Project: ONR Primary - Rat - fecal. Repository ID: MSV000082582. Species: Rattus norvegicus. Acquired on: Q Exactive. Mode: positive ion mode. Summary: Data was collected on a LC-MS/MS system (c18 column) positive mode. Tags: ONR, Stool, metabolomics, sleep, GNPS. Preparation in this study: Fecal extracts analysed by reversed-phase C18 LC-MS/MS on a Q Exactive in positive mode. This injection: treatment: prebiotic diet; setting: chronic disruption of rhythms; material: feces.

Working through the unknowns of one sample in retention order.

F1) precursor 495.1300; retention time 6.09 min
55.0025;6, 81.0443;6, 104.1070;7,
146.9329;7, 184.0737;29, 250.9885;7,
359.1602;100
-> By mass alone: 104.1070 C5H14NO+, 81.0443 C4H5N2+.

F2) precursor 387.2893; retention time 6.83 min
81.0704;10 "C6H9+", 107.0859;12 "C8H11+", 115.0759;9 "C6H11O2+",
119.0864;9 "C9H11+", 133.1016;23 "C10H13+", 145.1016;11 "C11H13+",
147.1173;10 "C11H15+", 159.1171;13 "C12H15+", 199.1488;10 "C15H19+",
201.1648;13 "C15H21+", 241.1965;13, 285.2224;10 "C20H29O+",
319.2444;23, 337.2523;75 "C24H33O+ loss of CH6O2", 355.2637;82 "C24H35O2+ loss of CH4O",
356.2700;9, 369.2798;100 "C25H37O2+ loss of H2O", 387.2909;37 "precursor"
-> Tentatively Cholic Acid, Methyl Ester, COC(=O)CCC(C)C1CCC2C3C(O)CC4CC(O)CCC4(C)C3CC(O)C12C or a related isomer (C25H42O5, [M+H-2H2O]+). Likely class: Steroids and steroid derivatives. Confidence 0.51.

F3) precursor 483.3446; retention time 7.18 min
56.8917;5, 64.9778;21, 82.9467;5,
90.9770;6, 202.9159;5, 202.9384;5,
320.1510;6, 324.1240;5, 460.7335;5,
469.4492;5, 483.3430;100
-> Best ion formula, uncertain: C29H48NaO4+. This ion alone may not settle the call.

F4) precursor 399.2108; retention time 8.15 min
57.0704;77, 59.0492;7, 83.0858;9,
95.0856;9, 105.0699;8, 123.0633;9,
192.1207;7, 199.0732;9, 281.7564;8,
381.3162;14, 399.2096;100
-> By mass alone: 105.0699 C8H9+, 95.0856 C7H11+, 83.0858 C6H11+, 59.0492 C3H7O+, 57.0704 C4H9+.

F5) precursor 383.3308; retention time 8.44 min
83.0861;5 "C6H11+", 91.0541;5 "C7H7+", 95.0856;23 "C7H11+",
97.0652;5 "C6H9O+", 107.0860;7 "C8H11+", 109.1015;19 "C8H13+",
119.0858;6 "C9H11+", 121.1015;6 "C9H13+", 133.1012;20 "C10H13+",
135.1168;14 "C10H15+", 157.1015;16 "C12H13+", 163.1124;6 "C11H15O+",
211.1484;5 "C16H19+", 253.1944;5 "C19H25+", 289.2540;7 "C20H33O+ loss of C7H10",
365.3225;24, 366.3246;5, 383.3303;100 "precursor"
-> The ion is C27H43O+. Likely class: Steroids and steroid derivatives. Confidence 1.00.

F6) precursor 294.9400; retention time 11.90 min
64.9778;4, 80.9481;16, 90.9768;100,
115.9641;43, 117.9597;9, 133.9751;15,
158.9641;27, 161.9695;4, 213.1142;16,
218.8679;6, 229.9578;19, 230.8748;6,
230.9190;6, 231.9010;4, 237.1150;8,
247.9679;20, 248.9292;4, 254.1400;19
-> Reads as inorganic or metal-containing ion. Confidence 0.80.
